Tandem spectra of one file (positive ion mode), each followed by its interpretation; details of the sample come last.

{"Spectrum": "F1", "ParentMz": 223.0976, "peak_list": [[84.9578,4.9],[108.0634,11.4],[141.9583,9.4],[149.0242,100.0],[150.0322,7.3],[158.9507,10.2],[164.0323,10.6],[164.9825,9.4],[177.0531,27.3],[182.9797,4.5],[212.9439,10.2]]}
Composition C12H15O4+; not identified further. A better scan would help confirm this. RT 0.7 min.

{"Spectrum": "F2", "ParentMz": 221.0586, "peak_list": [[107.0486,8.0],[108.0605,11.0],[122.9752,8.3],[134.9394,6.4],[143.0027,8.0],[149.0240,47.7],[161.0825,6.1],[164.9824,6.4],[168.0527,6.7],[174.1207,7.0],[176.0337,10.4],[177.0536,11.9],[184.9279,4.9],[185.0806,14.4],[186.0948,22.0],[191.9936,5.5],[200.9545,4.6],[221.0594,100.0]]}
Tentative composition C10H10ClN4+. A better scan would help confirm this. RT 0.9 min.

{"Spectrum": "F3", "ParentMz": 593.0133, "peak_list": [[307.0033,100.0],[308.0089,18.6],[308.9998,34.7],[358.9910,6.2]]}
Tentative composition C20H18Cl2N8NaO4S2+. The selected precursor is its M+2 isotope peak. Confidence 0.61. RT 2.5 min.

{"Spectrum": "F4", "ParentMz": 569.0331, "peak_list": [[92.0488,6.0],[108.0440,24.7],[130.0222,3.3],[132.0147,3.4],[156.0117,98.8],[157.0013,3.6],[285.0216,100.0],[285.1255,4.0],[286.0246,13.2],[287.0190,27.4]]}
Composition C20H19Cl2N8O4S2+; not identified further. Confidence 1.00. RT 2.5 min.
Fragment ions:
m/z 92.0488 C6H6N+
m/z 108.0440 C6H6NO+
m/z 156.0117 C6H6NO2S+

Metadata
MS platform: maXis
Run type: blank
Method: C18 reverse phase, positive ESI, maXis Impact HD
Title: HMP cultures full set
Tags: bacteria, cultures, gut
